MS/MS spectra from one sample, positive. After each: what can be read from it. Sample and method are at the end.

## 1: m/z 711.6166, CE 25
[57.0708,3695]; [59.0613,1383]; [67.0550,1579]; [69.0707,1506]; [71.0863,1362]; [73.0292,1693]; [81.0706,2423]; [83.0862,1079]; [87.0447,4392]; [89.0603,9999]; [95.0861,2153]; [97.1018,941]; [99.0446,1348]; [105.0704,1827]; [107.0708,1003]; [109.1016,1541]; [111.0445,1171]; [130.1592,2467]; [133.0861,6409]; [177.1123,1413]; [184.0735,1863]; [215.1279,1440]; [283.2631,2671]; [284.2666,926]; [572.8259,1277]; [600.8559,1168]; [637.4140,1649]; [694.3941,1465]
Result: Low-mass fragments fit 111.0445 C6H7O2+, 109.1016 C8H13+, 107.0708 C4H11O3+, 105.0704 C8H9+, 99.0446 C5H7O2+, 97.1018 C7H13+, 95.0861 C7H11+, 89.0603 C4H9O2+, 87.0447 C4H7O2+, 83.0862 C6H11+, 81.0706 C6H9+, 73.0292 C3H5O2+, 71.0863 C5H11+, 69.0707 C5H9+, 67.0550 C5H7+, 59.0613 C2H7N2+.

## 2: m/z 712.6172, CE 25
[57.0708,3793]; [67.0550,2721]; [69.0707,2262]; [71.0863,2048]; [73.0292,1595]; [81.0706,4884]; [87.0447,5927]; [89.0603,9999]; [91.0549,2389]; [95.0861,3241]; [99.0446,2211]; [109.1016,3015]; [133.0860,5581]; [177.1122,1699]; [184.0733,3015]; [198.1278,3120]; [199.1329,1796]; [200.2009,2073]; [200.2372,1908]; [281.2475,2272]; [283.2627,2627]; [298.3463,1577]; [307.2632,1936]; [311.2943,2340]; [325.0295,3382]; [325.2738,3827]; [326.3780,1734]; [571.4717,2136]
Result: Low-mass fragments fit 109.1016 C8H13+, 99.0446 C5H7O2+, 95.0861 C7H11+, 91.0549 C7H7+, 89.0603 C4H9O2+, 87.0447 C4H7O2+, 81.0706 C6H9+, 73.0292 C3H5O2+, 71.0863 C5H11+, 69.0707 C5H9+, 67.0550 C5H7+.

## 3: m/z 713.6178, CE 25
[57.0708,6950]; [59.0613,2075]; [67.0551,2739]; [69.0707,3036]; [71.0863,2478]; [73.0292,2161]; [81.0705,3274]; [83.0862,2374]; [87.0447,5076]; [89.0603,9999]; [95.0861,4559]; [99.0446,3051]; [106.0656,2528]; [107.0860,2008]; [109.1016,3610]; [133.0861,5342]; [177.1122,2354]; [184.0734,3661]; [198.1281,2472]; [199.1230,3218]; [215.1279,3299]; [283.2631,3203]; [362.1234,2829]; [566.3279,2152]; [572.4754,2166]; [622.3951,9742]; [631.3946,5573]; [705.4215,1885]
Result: Low-mass fragments fit 109.1016 C8H13+, 107.0860 C8H11+, 106.0656 C7H8N+, 99.0446 C5H7O2+, 95.0861 C7H11+, 89.0603 C4H9O2+, 87.0447 C4H7O2+, 83.0862 C6H11+, 81.0705 C6H9+, 73.0292 C3H5O2+, 71.0863 C5H11+, 69.0707 C5H9+, 67.0551 C5H7+.

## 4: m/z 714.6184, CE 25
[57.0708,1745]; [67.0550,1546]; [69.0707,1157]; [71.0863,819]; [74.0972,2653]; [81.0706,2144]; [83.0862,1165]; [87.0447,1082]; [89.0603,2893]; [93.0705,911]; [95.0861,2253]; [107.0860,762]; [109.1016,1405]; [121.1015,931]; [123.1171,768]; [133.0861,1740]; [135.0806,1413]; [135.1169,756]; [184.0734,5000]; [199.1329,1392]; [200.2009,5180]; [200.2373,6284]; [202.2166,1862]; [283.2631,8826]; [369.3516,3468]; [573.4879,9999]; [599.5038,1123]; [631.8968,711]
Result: Low-mass fragments fit 109.1016 C8H13+, 107.0860 C8H11+, 95.0861 C7H11+, 93.0705 C7H9+, 89.0603 C4H9O2+, 87.0447 C4H7O2+, 83.0862 C6H11+, 81.0706 C6H9+, 74.0972 C4H12N+, 71.0863 C5H11+, 69.0707 C5H9+, 67.0550 C5H7+.

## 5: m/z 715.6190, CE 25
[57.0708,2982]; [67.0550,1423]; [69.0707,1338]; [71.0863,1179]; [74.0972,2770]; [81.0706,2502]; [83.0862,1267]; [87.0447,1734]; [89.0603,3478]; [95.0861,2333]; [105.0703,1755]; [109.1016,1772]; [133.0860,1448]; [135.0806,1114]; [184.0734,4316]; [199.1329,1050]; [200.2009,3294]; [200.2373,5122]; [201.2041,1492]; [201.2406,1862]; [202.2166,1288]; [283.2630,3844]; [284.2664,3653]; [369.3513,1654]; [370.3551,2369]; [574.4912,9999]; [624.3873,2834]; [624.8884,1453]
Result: Low-mass fragments fit 109.1016 C8H13+, 105.0703 C8H9+, 95.0861 C7H11+, 89.0603 C4H9O2+, 87.0447 C4H7O2+, 83.0862 C6H11+, 81.0706 C6H9+, 74.0972 C4H12N+, 71.0863 C5H11+, 69.0707 C5H9+, 67.0550 C5H7+.

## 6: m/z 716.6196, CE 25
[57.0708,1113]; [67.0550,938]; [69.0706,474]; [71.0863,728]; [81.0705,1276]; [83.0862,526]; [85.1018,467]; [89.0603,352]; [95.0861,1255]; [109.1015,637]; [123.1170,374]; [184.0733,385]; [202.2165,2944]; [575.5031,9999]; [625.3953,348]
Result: Low-mass fragments fit 109.1015 C8H13+, 95.0861 C7H11+, 83.0862 C6H11+, 81.0705 C6H9+, 71.0863 C5H11+, 67.0550 C5H7+.

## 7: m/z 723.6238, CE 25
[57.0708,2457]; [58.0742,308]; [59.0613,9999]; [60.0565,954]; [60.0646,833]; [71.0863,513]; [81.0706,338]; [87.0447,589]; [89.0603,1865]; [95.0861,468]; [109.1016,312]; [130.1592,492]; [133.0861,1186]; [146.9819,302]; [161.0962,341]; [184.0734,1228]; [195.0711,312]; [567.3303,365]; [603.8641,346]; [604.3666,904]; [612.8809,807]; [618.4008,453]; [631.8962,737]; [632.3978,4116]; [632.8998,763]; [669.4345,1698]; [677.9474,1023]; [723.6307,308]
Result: Low-mass fragments fit 89.0603 C4H9O2+, 87.0447 C4H7O2+, 71.0863 C5H11+.

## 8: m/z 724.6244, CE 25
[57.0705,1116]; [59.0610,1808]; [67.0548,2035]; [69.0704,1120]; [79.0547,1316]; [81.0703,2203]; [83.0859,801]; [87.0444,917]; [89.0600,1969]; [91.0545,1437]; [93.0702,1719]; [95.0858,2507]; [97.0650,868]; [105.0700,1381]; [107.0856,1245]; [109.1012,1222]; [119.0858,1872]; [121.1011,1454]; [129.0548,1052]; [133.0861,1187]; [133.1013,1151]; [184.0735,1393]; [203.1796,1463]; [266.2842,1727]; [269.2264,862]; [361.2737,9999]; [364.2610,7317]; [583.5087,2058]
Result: Low-mass fragments fit 97.0650 C6H9O+, 95.0858 C7H11+, 93.0702 C7H9+, 91.0545 C7H7+, 89.0600 C4H9O2+, 87.0444 C4H7O2+, 83.0859 C6H11+, 81.0703 C6H9+, 79.0547 C6H7+, 69.0704 C5H9+, 67.0548 C5H7+, 59.0610 C2H7N2+, 57.0705 C4H9+.

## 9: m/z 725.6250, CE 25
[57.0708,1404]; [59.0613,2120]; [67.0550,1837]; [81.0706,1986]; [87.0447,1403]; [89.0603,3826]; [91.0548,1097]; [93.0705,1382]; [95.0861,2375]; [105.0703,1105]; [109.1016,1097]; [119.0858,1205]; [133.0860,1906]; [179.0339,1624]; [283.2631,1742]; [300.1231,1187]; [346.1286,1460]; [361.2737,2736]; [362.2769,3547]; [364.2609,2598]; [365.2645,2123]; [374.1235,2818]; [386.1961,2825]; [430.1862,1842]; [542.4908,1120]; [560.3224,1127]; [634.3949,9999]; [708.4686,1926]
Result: Low-mass fragments fit 109.1016 C8H13+, 105.0703 C8H9+, 95.0861 C7H11+, 93.0705 C7H9+, 91.0548 C7H7+, 89.0603 C4H9O2+, 87.0447 C4H7O2+, 81.0706 C6H9+, 67.0550 C5H7+.

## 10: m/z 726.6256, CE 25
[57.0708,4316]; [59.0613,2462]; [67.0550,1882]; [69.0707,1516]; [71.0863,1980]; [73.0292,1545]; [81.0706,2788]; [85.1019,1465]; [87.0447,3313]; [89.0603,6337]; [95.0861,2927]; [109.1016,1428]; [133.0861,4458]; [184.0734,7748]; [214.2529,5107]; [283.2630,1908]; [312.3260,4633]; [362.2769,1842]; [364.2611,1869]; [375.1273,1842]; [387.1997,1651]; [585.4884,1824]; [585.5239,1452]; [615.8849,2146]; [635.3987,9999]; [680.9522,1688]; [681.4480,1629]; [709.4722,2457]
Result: Low-mass fragments fit 109.1016 C8H13+, 95.0861 C7H11+, 89.0603 C4H9O2+, 87.0447 C4H7O2+, 85.1019 C6H13+, 81.0706 C6H9+, 73.0292 C3H5O2+, 71.0863 C5H11+, 69.0707 C5H9+, 67.0550 C5H7+.

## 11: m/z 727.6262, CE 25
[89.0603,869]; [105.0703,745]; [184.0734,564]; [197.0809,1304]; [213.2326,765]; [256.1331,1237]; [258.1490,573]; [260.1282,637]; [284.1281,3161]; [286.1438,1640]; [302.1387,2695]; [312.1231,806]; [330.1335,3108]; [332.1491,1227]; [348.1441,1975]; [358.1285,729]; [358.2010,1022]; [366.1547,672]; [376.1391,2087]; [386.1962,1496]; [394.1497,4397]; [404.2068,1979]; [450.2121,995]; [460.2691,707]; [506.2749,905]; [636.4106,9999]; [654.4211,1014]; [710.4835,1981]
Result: Low-mass fragments fit 105.0703 C8H9+, 89.0603 C4H9O2+.

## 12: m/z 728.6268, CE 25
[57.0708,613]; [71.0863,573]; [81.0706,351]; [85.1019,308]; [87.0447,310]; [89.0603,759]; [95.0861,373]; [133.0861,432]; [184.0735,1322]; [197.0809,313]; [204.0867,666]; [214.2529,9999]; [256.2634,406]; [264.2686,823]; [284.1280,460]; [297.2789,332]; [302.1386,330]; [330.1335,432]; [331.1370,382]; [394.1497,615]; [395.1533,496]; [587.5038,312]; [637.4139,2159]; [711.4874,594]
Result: Low-mass fragments fit 89.0603 C4H9O2+, 71.0863 C5H11+.

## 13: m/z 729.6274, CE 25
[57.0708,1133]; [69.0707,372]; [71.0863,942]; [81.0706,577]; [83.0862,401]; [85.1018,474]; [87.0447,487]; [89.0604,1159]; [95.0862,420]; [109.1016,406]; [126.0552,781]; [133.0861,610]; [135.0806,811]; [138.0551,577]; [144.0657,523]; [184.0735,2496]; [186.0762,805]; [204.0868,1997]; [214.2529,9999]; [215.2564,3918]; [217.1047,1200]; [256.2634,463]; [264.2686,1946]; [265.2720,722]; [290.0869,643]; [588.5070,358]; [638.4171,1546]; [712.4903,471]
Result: Low-mass fragments fit 89.0604 C4H9O2+, 81.0706 C6H9+, 71.0863 C5H11+.

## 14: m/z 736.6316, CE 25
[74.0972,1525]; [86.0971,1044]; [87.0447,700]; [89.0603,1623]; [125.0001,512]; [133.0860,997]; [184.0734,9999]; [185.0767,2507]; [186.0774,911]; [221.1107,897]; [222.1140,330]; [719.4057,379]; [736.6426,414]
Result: Low-mass fragments fit 89.0603 C4H9O2+, 87.0447 C4H7O2+, 86.0971 C5H12N+, 74.0972 C4H12N+.

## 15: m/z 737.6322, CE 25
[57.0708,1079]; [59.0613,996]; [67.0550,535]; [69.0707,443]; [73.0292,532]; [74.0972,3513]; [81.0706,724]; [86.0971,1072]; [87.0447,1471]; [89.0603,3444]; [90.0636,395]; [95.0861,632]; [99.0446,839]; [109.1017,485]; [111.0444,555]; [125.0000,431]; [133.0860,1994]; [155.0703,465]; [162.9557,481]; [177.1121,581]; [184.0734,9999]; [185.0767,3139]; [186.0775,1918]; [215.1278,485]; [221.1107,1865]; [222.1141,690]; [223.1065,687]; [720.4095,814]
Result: Low-mass fragments fit 111.0444 C6H7O2+, 99.0446 C5H7O2+, 95.0861 C7H11+, 89.0603 C4H9O2+, 87.0447 C4H7O2+, 86.0971 C5H12N+, 81.0706 C6H9+, 74.0972 C4H12N+, 73.0292 C3H5O2+, 67.0550 C5H7+.

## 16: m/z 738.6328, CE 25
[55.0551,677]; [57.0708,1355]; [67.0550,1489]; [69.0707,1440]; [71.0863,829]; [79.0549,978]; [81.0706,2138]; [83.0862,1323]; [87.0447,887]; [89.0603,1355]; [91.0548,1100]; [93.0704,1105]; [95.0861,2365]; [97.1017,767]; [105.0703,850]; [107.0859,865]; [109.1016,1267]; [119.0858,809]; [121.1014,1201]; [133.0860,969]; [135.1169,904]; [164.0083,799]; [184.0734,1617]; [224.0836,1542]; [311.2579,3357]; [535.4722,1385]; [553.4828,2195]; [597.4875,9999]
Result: Low-mass fragments fit 109.1016 C8H13+, 107.0859 C8H11+, 105.0703 C8H9+, 97.1017 C7H13+, 95.0861 C7H11+, 93.0704 C7H9+, 91.0548 C7H7+, 89.0603 C4H9O2+, 87.0447 C4H7O2+, 83.0862 C6H11+, 81.0706 C6H9+, 79.0549 C6H7+, 71.0863 C5H11+, 69.0707 C5H9+, 67.0550 C5H7+.

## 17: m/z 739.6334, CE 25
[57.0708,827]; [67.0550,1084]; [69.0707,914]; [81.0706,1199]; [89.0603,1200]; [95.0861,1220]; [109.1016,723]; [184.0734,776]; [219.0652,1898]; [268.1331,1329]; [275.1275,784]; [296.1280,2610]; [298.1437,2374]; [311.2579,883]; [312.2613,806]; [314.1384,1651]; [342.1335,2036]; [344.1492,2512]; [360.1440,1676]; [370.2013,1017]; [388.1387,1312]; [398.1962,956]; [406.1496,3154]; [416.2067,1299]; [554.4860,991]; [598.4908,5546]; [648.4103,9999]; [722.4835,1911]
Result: Low-mass fragments fit 109.1016 C8H13+, 95.0861 C7H11+, 89.0603 C4H9O2+, 81.0706 C6H9+, 69.0707 C5H9+, 67.0550 C5H7+.

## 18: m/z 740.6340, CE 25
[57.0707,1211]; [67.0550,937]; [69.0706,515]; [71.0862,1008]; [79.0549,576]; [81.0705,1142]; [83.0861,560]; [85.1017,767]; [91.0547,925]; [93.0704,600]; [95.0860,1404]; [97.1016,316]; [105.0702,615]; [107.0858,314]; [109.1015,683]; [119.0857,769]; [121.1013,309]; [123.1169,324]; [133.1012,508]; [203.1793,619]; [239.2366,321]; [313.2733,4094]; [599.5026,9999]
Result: Low-mass fragments fit 105.0702 C8H9+, 95.0860 C7H11+, 93.0704 C7H9+, 91.0547 C7H7+, 85.1017 C6H13+, 83.0861 C6H11+, 81.0705 C6H9+, 79.0549 C6H7+, 71.0862 C5H11+, 69.0706 C5H9+, 67.0550 C5H7+, 57.0707 C4H9+.

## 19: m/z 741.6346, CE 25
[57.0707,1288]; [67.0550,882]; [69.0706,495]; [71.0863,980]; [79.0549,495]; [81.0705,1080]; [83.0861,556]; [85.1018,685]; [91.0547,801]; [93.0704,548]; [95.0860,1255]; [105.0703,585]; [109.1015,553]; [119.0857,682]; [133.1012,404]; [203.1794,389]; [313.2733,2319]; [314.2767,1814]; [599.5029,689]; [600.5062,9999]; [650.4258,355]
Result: Low-mass fragments fit 109.1015 C8H13+, 105.0703 C8H9+, 95.0860 C7H11+, 93.0704 C7H9+, 91.0547 C7H7+, 85.1018 C6H13+, 83.0861 C6H11+, 81.0705 C6H9+, 71.0863 C5H11+, 67.0550 C5H7+, 57.0707 C4H9+.

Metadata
Source: Mus musculus
Acquired on: Thermo Q Exactive Plus Orbitrap
Material: liver
Dose: 100 mg/kg body weight weekly
Treatment: 50 nm polystyrene nanoplastic
Time: 12 weeks
Run details: sample source: Liver; chromatography: None (Direct infusion)
Data set: Investigation of Hepatic Lipid Alterations Following and Nanoplastic-Ingestion
Repository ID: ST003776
